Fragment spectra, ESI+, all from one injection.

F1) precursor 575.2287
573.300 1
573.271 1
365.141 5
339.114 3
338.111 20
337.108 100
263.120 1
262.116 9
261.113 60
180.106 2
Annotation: Best ion formula, uncertain: C31H36NaO9+. It comes off at 278 s.

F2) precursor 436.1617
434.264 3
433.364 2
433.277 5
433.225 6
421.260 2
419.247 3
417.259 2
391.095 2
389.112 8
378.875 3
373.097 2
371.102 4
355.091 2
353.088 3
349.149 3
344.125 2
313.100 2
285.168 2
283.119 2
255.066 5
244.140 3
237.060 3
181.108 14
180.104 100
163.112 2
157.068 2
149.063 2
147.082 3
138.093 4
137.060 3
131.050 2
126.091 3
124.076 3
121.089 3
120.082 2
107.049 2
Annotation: Ranked ion formulas (unconfirmed): C21H26NO9+, score 0.21. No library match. It comes off at 244 s.

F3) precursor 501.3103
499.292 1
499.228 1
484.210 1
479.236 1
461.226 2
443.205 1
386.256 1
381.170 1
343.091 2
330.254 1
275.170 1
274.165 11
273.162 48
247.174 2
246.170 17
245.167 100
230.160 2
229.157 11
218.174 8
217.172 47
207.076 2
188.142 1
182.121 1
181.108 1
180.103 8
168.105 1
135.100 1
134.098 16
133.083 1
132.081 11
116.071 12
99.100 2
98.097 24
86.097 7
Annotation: By mass alone: 116.071 C5H10NO2+, 98.097 C6H12N+, 86.097 C5H12N+. No formula scored well. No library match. It comes off at 260 s.

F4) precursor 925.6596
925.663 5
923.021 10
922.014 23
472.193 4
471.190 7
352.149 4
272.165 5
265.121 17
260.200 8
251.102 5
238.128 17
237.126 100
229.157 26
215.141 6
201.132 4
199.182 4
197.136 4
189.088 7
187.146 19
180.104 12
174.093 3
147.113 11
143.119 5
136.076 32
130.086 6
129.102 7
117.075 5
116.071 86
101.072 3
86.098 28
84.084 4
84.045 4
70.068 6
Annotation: By mass alone: 116.071 C5H10NO2+, 86.098 C5H12N+. No formula scored well. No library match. It comes off at 291 s.

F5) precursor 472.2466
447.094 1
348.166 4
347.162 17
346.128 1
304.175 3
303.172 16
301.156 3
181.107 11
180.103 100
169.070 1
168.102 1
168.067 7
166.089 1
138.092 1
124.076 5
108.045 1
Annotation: Ranked ion formulas (unconfirmed): C23H39NO7P+, score 0.36. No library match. It comes off at 241 s.

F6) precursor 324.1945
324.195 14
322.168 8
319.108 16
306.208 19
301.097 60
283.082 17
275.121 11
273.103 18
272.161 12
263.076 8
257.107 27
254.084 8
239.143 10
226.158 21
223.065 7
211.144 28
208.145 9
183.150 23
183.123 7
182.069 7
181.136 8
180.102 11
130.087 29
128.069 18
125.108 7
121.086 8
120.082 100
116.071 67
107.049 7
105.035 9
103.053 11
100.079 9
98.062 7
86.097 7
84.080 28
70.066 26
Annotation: By mass alone: 116.071 C5H10NO2+, 86.097 C5H12N+, 84.080 C5H10N+, 70.066 C4H8N+. No formula scored well. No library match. It comes off at 227 s.

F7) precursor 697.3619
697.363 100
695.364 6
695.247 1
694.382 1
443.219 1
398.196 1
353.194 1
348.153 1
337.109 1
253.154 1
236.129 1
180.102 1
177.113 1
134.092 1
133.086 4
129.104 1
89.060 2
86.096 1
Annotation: By mass alone: 129.104 C6H13N2O+, 89.060 C4H9O2+, 86.096 C5H12N+. No formula scored well. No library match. It comes off at 206 s.

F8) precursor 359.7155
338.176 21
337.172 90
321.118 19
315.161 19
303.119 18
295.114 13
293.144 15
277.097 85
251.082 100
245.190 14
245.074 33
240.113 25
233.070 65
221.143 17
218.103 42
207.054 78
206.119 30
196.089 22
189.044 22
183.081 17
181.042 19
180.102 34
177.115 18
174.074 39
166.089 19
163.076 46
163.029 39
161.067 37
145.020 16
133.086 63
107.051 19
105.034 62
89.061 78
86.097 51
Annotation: By mass alone: 89.061 C4H9O2+, 86.097 C5H12N+. No formula scored well. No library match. It comes off at 213 s.

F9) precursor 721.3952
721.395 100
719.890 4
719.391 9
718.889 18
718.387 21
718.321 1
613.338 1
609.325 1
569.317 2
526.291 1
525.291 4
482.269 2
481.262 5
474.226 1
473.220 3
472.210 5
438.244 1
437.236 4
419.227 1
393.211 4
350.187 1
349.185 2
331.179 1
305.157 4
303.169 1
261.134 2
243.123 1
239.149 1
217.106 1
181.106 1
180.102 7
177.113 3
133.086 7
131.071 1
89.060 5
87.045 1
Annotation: By mass alone: 89.060 C4H9O2+, 87.045 C4H7O2+. No formula scored well. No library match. It comes off at 238 s.

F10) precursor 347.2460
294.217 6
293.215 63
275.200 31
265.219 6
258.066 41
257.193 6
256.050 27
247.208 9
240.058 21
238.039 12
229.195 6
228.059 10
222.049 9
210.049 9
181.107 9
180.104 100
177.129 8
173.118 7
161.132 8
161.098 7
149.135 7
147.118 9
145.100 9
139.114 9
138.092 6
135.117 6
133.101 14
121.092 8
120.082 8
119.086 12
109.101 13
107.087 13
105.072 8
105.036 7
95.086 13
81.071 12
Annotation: Likely formula C18H34O6 ([M+H]+, ion C18H35O6+). Much of the strong signal is not assigned to this ion. It comes off at 272 s.

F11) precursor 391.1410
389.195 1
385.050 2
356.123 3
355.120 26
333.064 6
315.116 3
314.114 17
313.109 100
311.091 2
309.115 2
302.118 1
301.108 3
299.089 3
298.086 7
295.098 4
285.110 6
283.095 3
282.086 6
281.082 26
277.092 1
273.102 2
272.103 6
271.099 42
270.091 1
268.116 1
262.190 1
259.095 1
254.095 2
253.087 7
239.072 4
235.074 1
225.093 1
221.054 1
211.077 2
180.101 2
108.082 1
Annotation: Likely formula C20H22O8 ([M+H]+, ion C20H23O8+). It comes off at 231 s.
Candidates for C20H22O8 [M+H]+, with the chance of each: 0.30 COc1cc(CCC(=O)O)cc(-c2cc(CCC(=O)O)cc(OC)c2O)c1O; 0.04 COc1ccc(-c2c(CCC(=O)O)cc(OC)c(OC)c2OC)c(C(=O)O)c1; 0.66 not listed
Assigned peaks: 355.120 = C20H19O6+ (2 H2O lost); 333.064 = C16H13O8+ (C4H10 lost); 313.109 = C18H17O5+ (C2H6O3 lost); 295.098 = C18H15O4+ (C2H8O4 lost); 285.110 = C17H17O4+; 281.082 = C17H13O4+; 271.099 = C16H15O4+; 253.087 = C16H13O3+; 239.072 = C15H11O3+

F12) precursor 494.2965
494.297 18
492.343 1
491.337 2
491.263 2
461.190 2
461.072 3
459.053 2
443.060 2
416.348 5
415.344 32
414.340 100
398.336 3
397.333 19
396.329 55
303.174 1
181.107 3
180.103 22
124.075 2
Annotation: Likely formula C27H43NO5S ([M+H]+, ion C27H44NO5S+). It comes off at 252 s.
Assigned peaks: 494.297 = precursor; 414.340 = C27H44NO2+ (SO3 lost); 396.329 = C27H42NO+ (H2O4S lost); 180.103 = C10H14NO2+

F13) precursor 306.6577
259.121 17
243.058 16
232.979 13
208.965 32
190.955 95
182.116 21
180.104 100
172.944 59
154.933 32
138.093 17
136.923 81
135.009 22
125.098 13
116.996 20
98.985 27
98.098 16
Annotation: By mass alone: 98.098 C6H12N+. No formula scored well. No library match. It comes off at 266 s.

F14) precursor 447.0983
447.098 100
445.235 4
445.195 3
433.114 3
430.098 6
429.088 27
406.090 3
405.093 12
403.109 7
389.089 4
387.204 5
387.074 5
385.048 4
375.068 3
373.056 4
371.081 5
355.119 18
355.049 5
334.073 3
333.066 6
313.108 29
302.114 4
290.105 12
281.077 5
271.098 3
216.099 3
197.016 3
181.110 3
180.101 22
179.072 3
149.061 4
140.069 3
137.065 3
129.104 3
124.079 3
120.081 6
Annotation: Losses from the precursor: H2O to 429.088, CO2 to 403.109, C2H4O2 to 387.074. No formula scored well. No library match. It comes off at 231 s.

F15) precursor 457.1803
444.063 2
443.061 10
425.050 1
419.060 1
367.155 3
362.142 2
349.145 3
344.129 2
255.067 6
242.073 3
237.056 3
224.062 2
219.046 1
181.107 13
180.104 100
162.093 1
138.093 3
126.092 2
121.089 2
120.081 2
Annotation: No formula scored well. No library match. It comes off at 256 s.

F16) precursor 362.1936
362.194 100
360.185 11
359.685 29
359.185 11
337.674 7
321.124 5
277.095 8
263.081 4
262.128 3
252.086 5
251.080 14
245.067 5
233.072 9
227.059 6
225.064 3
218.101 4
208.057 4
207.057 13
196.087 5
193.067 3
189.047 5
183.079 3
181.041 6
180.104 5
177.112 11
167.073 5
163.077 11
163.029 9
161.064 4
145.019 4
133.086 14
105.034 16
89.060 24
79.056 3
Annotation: By mass alone: 89.060 C4H9O2+, 79.056 C6H7+. No formula scored well. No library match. It comes off at 211 s.

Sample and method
Species: Homo sapiens
Acquired on: impact
Run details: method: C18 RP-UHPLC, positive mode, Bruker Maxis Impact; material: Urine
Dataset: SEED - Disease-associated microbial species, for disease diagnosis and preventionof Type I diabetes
